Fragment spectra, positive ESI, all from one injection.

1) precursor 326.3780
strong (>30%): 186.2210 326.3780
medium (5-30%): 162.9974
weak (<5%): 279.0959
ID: Likely Didecyl-dimethylammonium, CCCCCCCCCC[N+](C)(C)CCCCCCCCCC or a close isomer (C22H48N, [M]+). Likely class: Organonitrogen compounds. Estimated probability 0.72. tR 12.6 min.
Ranked candidates for C22H48N [M]+: 0.72 Didecyl-dimethylammonium, CCCCCCCCCC[N+](C)(C)CCCCCCCCCC | 0.03 dimethyl-bis(8-methylnonyl)azanium, CC(C)CCCCCCC[N+](C)(C)CCCCCCCC(C)C | 0.25 none of these
Fragment ions: m/z 326.3780 C22H48N+ (precursor) | m/z 186.2210 C12H28N+

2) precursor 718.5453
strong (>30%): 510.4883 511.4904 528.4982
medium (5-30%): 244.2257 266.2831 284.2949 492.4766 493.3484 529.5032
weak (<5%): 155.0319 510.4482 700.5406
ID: Ion C39H76NO10+, likely [M+H]+ of C39H75NO10; structure open. Likely class: Sphingolipids. Estimated probability 0.88. tR 12.6 min.
Ranked candidates for C39H75NO10 [M+H]+: 0.16 CCCCCCCCCCCCCCCC(O)C(COC1OC(C(=O)OC)C(O)C(O)C1O)NC(=O)C(O)CCCCCCCCCCCC | 0.84 none of these
Fragment ions: m/z 528.4982 C32H66NO4+ | m/z 510.4883 C32H64NO3+ | m/z 492.4766 C32H62NO2+ | m/z 284.2949 C18H38NO+ | m/z 266.2831 C18H36N+ | m/z 244.2257 C14H30NO2+

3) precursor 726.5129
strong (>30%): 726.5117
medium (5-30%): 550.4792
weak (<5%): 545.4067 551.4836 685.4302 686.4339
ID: Ion C38H73NNaO10+, likely [M+Na]+ of C38H73NO10; structure open. Likely class: Sphingolipids. Estimated probability 0.82. tR 12.4 min.
Ranked candidates for C38H73NO10 [M+Na]+: 0.30 Alpha-Galactouronosylceramide II, CCCCCCCCCCCCCCCC(O)C(COC1OC(C(=O)O)C(O)C(O)C1O)NC(=O)C(O)CCCCCCCCCCCC | 0.06 CCCCCCCCCCCCCCC(O)C(O)C(COC1OC(C(=O)O)C(O)C(O)C1O)NC(=O)CCCCCCCCCCCCC (in silico) | 0.64 none of these
Fragment ions: m/z 726.5117 C38H73NNaO10+ (precursor) | m/z 550.4792 C32H65NNaO4+

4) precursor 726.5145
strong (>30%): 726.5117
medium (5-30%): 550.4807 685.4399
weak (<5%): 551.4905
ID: Ion C38H73NNaO10+, likely [M+Na]+ of C38H73NO10; structure open. Estimated probability 0.82. tR 12.7 min.
Ranked candidates for C38H73NO10 [M+Na]+: 0.30 Alpha-Galactouronosylceramide II, CCCCCCCCCCCCCCCC(O)C(COC1OC(C(=O)O)C(O)C(O)C1O)NC(=O)C(O)CCCCCCCCCCCC | 0.06 CCCCCCCCCCCCCCC(O)C(O)C(COC1OC(C(=O)O)C(O)C(O)C1O)NC(=O)CCCCCCCCCCCCC (in silico) | 0.64 none of these

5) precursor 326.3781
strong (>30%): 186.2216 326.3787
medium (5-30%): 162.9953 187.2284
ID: Likely Didecyl-dimethylammonium, CCCCCCCCCC[N+](C)(C)CCCCCCCCCC or a close isomer (C22H48N, [M]+). Likely class: Organonitrogen compounds. Estimated probability 0.72. tR 12.5 min.
Ranked candidates for C22H48N [M]+: 0.72 Didecyl-dimethylammonium, CCCCCCCCCC[N+](C)(C)CCCCCCCCCC | 0.28 none of these
Fragment ions: m/z 326.3787 C22H48N+ (precursor) | m/z 186.2216 C12H28N+

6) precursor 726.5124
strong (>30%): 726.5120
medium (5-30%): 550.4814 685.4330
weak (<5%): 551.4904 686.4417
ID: Ion C38H73NNaO10+, likely [M+Na]+ of C38H73NO10; structure open. Estimated probability 0.82. tR 12.7 min.
Ranked candidates for C38H73NO10 [M+Na]+: 0.30 Alpha-Galactouronosylceramide II, CCCCCCCCCCCCCCCC(O)C(COC1OC(C(=O)O)C(O)C(O)C1O)NC(=O)C(O)CCCCCCCCCCCC | 0.06 CCCCCCCCCCCCCCC(O)C(O)C(COC1OC(C(=O)O)C(O)C(O)C1O)NC(=O)CCCCCCCCCCCCC (in silico) | 0.64 none of these

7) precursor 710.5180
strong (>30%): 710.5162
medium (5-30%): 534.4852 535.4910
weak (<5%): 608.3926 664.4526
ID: [M+Na]+ of C38H73NO9; a weak lead is CCCCCCCCCCCCCCCC(=O)NC(COC1OC(C(=O)O)C(O)C(O)C1O)C(O)CCCCCCCCCCCCC or something close to it. Likely class: Sphingolipids. Estimated probability 0.52. tR 12.5 min.
Ranked candidates for C38H73NO9 [M+Na]+: 0.30 alpha-glucuronyl ceramide, CCCCCCCCCCCCCCCC(O)C(COC1OC(C(=O)O)C(O)C(O)C1O)NC(=O)CCCCCCCCCCCCC | 0.17 CCCCCCCCCCCCCCCC(=O)NC(COC1OC(C(=O)O)C(O)C(O)C1O)C(O)CCCCCCCCCCCCC | 0.53 none of these

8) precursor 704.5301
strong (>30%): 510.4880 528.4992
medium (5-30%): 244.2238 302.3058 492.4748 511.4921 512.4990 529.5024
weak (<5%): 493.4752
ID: [M+H]+ of C38H73NO10; a weak lead is Alpha-Galactouronosylceramide II, CCCCCCCCCCCCCCCC(O)C(COC1OC(C(=O)O)C(O)C(O)C1O)NC(=O)C(O)CCCCCCCCCCCC or something close to it. Likely class: Sphingolipids. Estimated probability 0.66. tR 12.4 min.
Ranked candidates for C38H73NO10 [M+H]+: 0.66 Alpha-Galactouronosylceramide II, CCCCCCCCCCCCCCCC(O)C(COC1OC(C(=O)O)C(O)C(O)C1O)NC(=O)C(O)CCCCCCCCCCCC | 0.34 none of these
Fragment ions: m/z 528.4992 C32H66NO4+ | m/z 510.4880 C32H64NO3+ | m/z 492.4748 C32H62NO2+ | m/z 302.3058 C18H40NO2+

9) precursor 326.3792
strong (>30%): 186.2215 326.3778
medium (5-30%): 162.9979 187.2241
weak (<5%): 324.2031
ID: [M]+ of C22H48N; a weak lead is Didecyl-dimethylammonium, CCCCCCCCCC[N+](C)(C)CCCCCCCCCC or something close to it. Likely class: Organonitrogen compounds. Estimated probability 0.63. tR 12.4 min.
Ranked candidates for C22H48N [M]+: 0.63 Didecyl-dimethylammonium, CCCCCCCCCC[N+](C)(C)CCCCCCCCCC | 0.37 none of these
Fragment ions: m/z 326.3778 C22H48N+ (precursor) | m/z 186.2215 C12H28N+

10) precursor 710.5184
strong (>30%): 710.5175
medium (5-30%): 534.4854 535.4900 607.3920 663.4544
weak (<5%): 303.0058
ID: [M+Na]+ of C38H73NO9; a weak lead is CCCCCCCCCCCCCCCC(=O)NC(COC1OC(C(=O)O)C(O)C(O)C1O)C(O)CCCCCCCCCCCCC or something close to it. Likely class: Sphingolipids. This scan alone may not settle the call. Estimated probability 0.51. tR 12.6 min.
Ranked candidates for C38H73NO9 [M+Na]+: 0.30 alpha-glucuronyl ceramide, CCCCCCCCCCCCCCCC(O)C(COC1OC(C(=O)O)C(O)C(O)C1O)NC(=O)CCCCCCCCCCCCC | 0.14 CCCCCCCCCCCCCCCC(=O)NC(COC1OC(C(=O)O)C(O)C(O)C1O)C(O)CCCCCCCCCCCCC | 0.56 none of these

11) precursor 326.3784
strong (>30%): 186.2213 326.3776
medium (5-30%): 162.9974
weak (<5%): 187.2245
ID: Likely Didecyl-dimethylammonium, CCCCCCCCCC[N+](C)(C)CCCCCCCCCC or a close isomer (C22H48N, [M]+). Likely class: Organonitrogen compounds. Estimated probability 0.81. tR 12.4 min.
Ranked candidates for C22H48N [M]+: 0.81 Didecyl-dimethylammonium, CCCCCCCCCC[N+](C)(C)CCCCCCCCCC | 0.04 dimethyl-bis(8-methylnonyl)azanium, CC(C)CCCCCCC[N+](C)(C)CCCCCCCC(C)C | 0.15 none of these
Fragment ions: m/z 326.3776 C22H48N+ (precursor) | m/z 186.2213 C12H28N+

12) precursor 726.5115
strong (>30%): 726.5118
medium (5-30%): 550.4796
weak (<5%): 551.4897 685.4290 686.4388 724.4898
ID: Ion C38H73NNaO10+, likely [M+Na]+ of C38H73NO10; structure open. Estimated probability 0.82. tR 12.6 min.
Ranked candidates for C38H73NO10 [M+Na]+: 0.30 Alpha-Galactouronosylceramide II, CCCCCCCCCCCCCCCC(O)C(COC1OC(C(=O)O)C(O)C(O)C1O)NC(=O)C(O)CCCCCCCCCCCC | 0.06 CCCCCCCCCCCCCCC(O)C(O)C(COC1OC(C(=O)O)C(O)C(O)C1O)NC(=O)CCCCCCCCCCCCC (in silico) | 0.64 none of these
Fragment ions: m/z 726.5118 C38H73NNaO10+ (precursor) | m/z 550.4796 C32H65NNaO4+

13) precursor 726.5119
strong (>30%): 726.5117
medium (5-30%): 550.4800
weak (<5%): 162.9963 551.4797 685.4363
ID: Ion C38H73NNaO10+, likely [M+Na]+ of C38H73NO10; structure open. Likely class: Sphingolipids. Estimated probability 0.82. tR 12.6 min.
Ranked candidates for C38H73NO10 [M+Na]+: 0.30 Alpha-Galactouronosylceramide II, CCCCCCCCCCCCCCCC(O)C(COC1OC(C(=O)O)C(O)C(O)C1O)NC(=O)C(O)CCCCCCCCCCCC | 0.06 CCCCCCCCCCCCCCC(O)C(O)C(COC1OC(C(=O)O)C(O)C(O)C1O)NC(=O)CCCCCCCCCCCCC (in silico) | 0.64 none of these

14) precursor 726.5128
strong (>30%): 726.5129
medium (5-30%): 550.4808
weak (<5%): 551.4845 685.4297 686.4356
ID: Ion C38H73NNaO10+, likely [M+Na]+ of C38H73NO10; structure open. Likely class: Sphingolipids. Estimated probability 0.82. tR 12.6 min.
Ranked candidates for C38H73NO10 [M+Na]+: 0.30 Alpha-Galactouronosylceramide II, CCCCCCCCCCCCCCCC(O)C(COC1OC(C(=O)O)C(O)C(O)C1O)NC(=O)C(O)CCCCCCCCCCCC | 0.06 CCCCCCCCCCCCCCC(O)C(O)C(COC1OC(C(=O)O)C(O)C(O)C1O)NC(=O)CCCCCCCCCCCCC (in silico) | 0.64 none of these

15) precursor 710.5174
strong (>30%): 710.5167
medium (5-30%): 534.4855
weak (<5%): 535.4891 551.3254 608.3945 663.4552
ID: [M+Na]+ of C38H73NO9; a weak lead is CCCCCCCCCCCCCCCC(=O)NC(COC1OC(C(=O)O)C(O)C(O)C1O)C(O)CCCCCCCCCCCCC or something close to it. Likely class: Sphingolipids. Estimated probability 0.52. tR 12.5 min.
Ranked candidates for C38H73NO9 [M+Na]+: 0.30 alpha-glucuronyl ceramide, CCCCCCCCCCCCCCCC(O)C(COC1OC(C(=O)O)C(O)C(O)C1O)NC(=O)CCCCCCCCCCCCC | 0.17 CCCCCCCCCCCCCCCC(=O)NC(COC1OC(C(=O)O)C(O)C(O)C1O)C(O)CCCCCCCCCCCCC | 0.53 none of these

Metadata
Organism or sample type: Synechococcus sp.
Acquired on: maXis
Sample metadata: material: algae extract only (Synechococcus); method: positive mode, MS2, maXis; extract: PPL solid phase extract in 50% methanol
Dataset: DOM LCMS Interlab Ring Trial - Lab 10
